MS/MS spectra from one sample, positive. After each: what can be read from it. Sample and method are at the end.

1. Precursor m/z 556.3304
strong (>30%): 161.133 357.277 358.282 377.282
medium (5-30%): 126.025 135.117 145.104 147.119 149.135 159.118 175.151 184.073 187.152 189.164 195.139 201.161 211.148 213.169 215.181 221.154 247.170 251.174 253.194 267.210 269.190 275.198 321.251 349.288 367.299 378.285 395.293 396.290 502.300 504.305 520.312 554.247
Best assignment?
C29H50NO7S+; most likely C29H49NO7S as [M+H]+. No structure assigned. Likely class: Steroids and steroid derivatives. This scan alone may not settle the call. Retention 271 s.
Annotated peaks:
135.117 = C10H15+
145.104 = C8H17S+
159.118 = C12H15+
161.133 = C12H17+
175.151 = C10H23S+
187.152 = C11H23S+
189.164 = C14H21+
195.139 = C12H19O2+
211.148 = C16H19+
213.169 = C13H25S+
215.181 = C16H23+
221.154 = C14H21O2+
247.170 = C16H23O2+
253.194 = C19H25+
267.210 = C20H27+
269.190 = C19H25O+
349.288 = C26H37+
357.277 = C24H37O2+ loss of C5H13NO5S
367.299 = C26H39O+ loss of C3H11NO6S
395.293 = C27H39O2+ loss of C2H11NO5S
396.290 = C26H38NO2+ loss of C3H12O5S
502.300 = C29H44NO4S+ loss of 3 H2O
504.305 = C25H46NO7S+ loss of C4H4
520.312 = C29H46NO5S+ loss of 2 H2O

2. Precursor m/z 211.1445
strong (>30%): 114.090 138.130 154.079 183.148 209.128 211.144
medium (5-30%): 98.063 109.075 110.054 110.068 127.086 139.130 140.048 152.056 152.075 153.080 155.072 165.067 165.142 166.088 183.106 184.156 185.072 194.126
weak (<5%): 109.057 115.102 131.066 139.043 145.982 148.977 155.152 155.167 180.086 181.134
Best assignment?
Tentative composition C11H19N2O2+. Retention 172 s.

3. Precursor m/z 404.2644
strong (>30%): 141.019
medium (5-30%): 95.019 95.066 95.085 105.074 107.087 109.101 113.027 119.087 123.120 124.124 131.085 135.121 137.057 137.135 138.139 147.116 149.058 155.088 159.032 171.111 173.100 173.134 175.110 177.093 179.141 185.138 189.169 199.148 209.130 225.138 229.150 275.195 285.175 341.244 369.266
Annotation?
Tentative composition C20H38NO7+. Retention 316 s.
Structure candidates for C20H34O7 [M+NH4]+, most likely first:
CCCCCCCCCCCCCC(=O)OCC(O)C1OC(=O)C(O)=C1O, p=0.40
other, p=0.60
Annotated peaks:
95.085 = C7H11+
107.087 = C8H11+
109.101 = C8H13+
119.087 = C9H11+
131.085 = C10H11+
141.019 = C6H5O4+
147.116 = C11H15+
173.134 = C13H17+
177.093 = C11H13O2+
199.148 = C15H19+

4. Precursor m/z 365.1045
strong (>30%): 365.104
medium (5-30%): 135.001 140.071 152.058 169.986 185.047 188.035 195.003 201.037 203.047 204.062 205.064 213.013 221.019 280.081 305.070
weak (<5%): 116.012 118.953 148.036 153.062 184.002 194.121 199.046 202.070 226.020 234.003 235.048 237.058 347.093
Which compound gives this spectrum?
The ion is C12H22NaO11+. This scan alone may not settle the call. Retention 21 s.

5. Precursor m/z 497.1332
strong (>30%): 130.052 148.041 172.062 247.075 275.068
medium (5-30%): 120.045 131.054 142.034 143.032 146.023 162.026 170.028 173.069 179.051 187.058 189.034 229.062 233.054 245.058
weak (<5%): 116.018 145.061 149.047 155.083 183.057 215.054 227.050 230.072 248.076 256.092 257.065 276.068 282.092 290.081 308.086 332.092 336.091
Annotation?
C20H25N4O9S+; most likely C20H24N4O9S as [M+H]+. No structure assigned. Likely class: Carboxylic acids and derivatives. Retention 169 s.
Structure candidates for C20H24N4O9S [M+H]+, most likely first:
CC(=O)NC(CCC(=O)NC(CSC(=O)c1ccccc1NC=O)C(=O)NCC(=O)O)C(=O)O (in silico), p=0.10
other, p=0.90
Annotated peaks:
120.045 = C7H6NO+
130.052 = C5H8NO3+
142.034 = C6H8NOS+
172.062 = C7H10NO4+
179.051 = C13H7O+

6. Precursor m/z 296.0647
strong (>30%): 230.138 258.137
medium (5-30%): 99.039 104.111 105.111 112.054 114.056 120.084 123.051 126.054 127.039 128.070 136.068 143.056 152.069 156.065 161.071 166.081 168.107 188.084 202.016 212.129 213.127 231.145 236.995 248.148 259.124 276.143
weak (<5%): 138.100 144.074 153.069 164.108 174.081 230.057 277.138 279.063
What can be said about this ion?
Tentative composition C8H20KNO6P+. This scan alone may not settle the call. Some main peaks are unassigned, so the spectrum may be mixed. Retention 26 s.

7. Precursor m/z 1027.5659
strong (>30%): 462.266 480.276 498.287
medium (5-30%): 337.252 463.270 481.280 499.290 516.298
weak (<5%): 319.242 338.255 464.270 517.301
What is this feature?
Tentative composition C52H87N2O14S2+. Likely class: Steroids and steroid derivatives. Retention 247 s.

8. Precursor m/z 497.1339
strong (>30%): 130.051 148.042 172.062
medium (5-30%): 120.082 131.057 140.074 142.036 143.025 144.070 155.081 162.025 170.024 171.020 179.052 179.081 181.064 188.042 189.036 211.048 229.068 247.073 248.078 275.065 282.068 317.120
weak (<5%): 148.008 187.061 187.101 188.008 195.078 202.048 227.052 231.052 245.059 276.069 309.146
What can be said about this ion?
C20H25N4O9S+; most likely C20H24N4O9S as [M+H]+. No structure assigned. Likely class: Carboxylic acids and derivatives. Retention 167 s.
Structure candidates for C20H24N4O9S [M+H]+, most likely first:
CC(=O)NC(CCC(=O)NC(CSC(=O)c1ccccc1NC=O)C(=O)NCC(=O)O)C(=O)O (in silico), p=0.10
other, p=0.90
Annotated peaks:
120.082 = C8H10N+
130.051 = C5H8NO3+
142.036 = C2H8NO6+
155.081 = C7H11N2O2+
172.062 = C7H10NO4+
179.081 = C9H11N2O2+
181.064 = C5H13N2O3S+
187.101 = C7H15N4S+
188.042 = C3H10NO8+
195.078 = C9H11N2O3+
309.146 = C15H21N2O5+ loss of C5H4N2O4S
317.120 = C18H21O3S+ loss of C2H4N4O6

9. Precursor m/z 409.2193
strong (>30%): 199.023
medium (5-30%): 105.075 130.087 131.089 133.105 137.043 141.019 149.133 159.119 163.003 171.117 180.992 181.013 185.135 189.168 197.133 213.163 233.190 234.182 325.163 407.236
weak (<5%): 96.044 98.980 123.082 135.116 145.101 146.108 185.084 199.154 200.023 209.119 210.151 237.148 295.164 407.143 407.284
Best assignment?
Tentative composition C20H34NaO7+. This ion alone may not settle the call. Retention 314 s.
Annotated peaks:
123.082 = C8H11O+
141.019 = C6H5O4+
145.101 = C11H13+
149.133 = C11H17+
171.117 = C13H15+
181.013 = C8H5O5+
197.133 = C15H17+
209.119 = C12H17O3+

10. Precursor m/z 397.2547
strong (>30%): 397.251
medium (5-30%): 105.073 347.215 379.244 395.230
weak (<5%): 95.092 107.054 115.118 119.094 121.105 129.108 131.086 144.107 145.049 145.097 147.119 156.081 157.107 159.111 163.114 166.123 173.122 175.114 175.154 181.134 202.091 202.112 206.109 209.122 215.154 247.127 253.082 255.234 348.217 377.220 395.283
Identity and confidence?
Low-mass fragments fit 145.097 C6H13N2O2+, 131.086 C10H11+. Formula: undetermined. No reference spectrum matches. Retention 328 s.

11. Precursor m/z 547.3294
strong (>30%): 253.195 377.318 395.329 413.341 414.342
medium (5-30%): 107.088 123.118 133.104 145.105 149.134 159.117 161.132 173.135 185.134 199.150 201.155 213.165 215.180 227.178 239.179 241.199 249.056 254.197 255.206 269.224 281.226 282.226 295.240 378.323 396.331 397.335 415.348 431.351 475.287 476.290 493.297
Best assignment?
C28H51O8S+; most likely C28H50O8S as [M+H]+. No structure assigned. Retention 309 s.

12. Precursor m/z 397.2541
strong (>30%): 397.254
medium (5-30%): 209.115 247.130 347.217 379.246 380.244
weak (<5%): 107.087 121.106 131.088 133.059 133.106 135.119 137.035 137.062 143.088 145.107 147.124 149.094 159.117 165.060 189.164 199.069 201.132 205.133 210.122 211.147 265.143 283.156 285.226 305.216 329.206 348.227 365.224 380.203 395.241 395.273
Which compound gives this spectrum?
C20H38NaO6+; most likely C20H38O6 as [M+Na]+. No structure assigned. Retention 332 s.
Annotated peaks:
107.087 = C8H11+
149.094 = C8H14NaO+
159.117 = C12H15+
189.164 = C14H21+
209.115 = C10H18NaO3+ loss of C10H20O3
265.143 = C13H22NaO4+ loss of C7H16O2
379.246 = C20H36NaO5+ loss of H2O
397.254 = C20H38NaO6+ precursor

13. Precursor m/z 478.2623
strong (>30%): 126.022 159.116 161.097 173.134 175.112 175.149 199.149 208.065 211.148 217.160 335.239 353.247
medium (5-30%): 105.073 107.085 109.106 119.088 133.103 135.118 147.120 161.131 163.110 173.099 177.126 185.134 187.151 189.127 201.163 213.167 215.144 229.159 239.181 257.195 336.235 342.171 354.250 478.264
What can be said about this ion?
C26H40NO5S+; most likely C26H39NO5S as [M+H]+. No structure assigned. Likely class: Steroids and steroid derivatives. Retention 294 s.
Structure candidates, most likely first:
CC(CCC(=O)NCCS(=O)(=O)O)C1CCC2C3C=CC4=CC(=O)CCC4(C)C3CCC12C as [M+H]+ (in silico), p=0.17
CC(CCC(=O)NCCS(=O)(=O)O)C1CCC2C3C(O)CC4=CC(=O)CCC4(C)C3CCC12C as [M+H-H2O]+, p=0.06
other, p=0.77
Annotated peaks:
105.073 = C5H13S+
107.085 = C8H11+
126.022 = C2H8NO3S+
133.103 = C10H13+
135.118 = C10H15+
147.120 = C8H19S+
159.116 = C12H15+
161.097 = C11H13O+
173.099 = C9H17OS+
173.134 = C13H17+
175.112 = C12H15O+
175.149 = C13H19+
177.126 = C12H17O+
185.134 = C14H17+
187.151 = C11H23S+
189.127 = C13H17O+
199.149 = C15H19+
201.163 = C15H21+
208.065 = C7H14NO4S+
211.148 = C16H19+
213.167 = C13H25S+
215.144 = C15H19O+
217.160 = C15H21O+
229.159 = C16H21O+
239.181 = C18H23+
257.195 = C15H29OS+
342.171 = C20H24NO4+ loss of C6H16OS
353.247 = C24H33O2+ loss of C2H7NO3S
478.264 = C26H40NO5S+ precursor

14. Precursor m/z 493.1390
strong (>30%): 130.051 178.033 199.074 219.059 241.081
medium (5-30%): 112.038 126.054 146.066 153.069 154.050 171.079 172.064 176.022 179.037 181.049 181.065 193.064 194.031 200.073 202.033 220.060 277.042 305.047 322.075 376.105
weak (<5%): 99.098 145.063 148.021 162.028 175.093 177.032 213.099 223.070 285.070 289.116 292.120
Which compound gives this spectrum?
C21H25N4O8S+; most likely C21H24N4O8S as [M+H]+. No structure assigned. Retention 177 s.
Structure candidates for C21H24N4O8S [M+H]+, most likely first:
CC(=O)NC(CCC(=O)NC(CSc1cc(O)cc2cccnc12)C(=O)NCC(=O)O)C(=O)O (in silico), p=0.20
other, p=0.80
Annotated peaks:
130.051 = C5H8NO3+
154.050 = C7H8NO3+
178.033 = C9H8NOS+
181.049 = C9H9O4+
194.031 = C5H8NO7+
285.070 = C15H13N2O2S+
322.075 = C15H16NO5S+ loss of C6H9N3O3

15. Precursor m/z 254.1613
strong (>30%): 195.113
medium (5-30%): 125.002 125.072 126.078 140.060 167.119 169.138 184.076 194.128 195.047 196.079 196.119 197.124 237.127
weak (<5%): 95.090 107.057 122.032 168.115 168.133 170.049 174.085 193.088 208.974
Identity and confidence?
[M+H]+ of C11H19N5O2; a weak lead is Verpacamide A, NC(N)=NCCCC1NC(=O)C2CCCN2C1=O or something close to it. Likely class: Carboxylic acids and derivatives. Retention 30 s.
Structure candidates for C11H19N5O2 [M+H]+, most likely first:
Verpacamide A, NC(N)=NCCCC1NC(=O)C2CCCN2C1=O, p=0.67
other, p=0.33
Annotated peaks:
125.072 = C6H9N2O+ loss of C5H11N3O
167.119 = C9H15N2O+ loss of C2H5N3O
168.115 = C8H14N3O+ loss of C3H6N2O
194.128 = C10H16N3O+ loss of CH4N2O
195.113 = C10H15N2O2+ loss of CH5N3
196.119 = C8H14N5O+ loss of C3H6O

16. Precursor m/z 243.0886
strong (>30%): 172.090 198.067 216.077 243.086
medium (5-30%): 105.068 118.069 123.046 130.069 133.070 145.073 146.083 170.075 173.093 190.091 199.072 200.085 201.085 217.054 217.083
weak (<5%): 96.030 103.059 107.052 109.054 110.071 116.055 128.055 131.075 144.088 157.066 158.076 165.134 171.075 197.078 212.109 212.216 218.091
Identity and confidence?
Likely lumichrome, Cc1cc2nc3[nH]c(=O)[nH]c(=O)c3nc2cc1C (C12H10N4O2, [M+H]+). Retention 206 s.

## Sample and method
Source given for the study: animalia
Mass spectrometer: maXis
Preparation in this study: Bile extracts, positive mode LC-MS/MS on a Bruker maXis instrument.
This injection: material: gallbladder; method: positive mode LC-MS/MS, maXis
Title: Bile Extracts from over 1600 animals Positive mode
Tags: Bile Acids, Animals, Bile Salts
MassIVE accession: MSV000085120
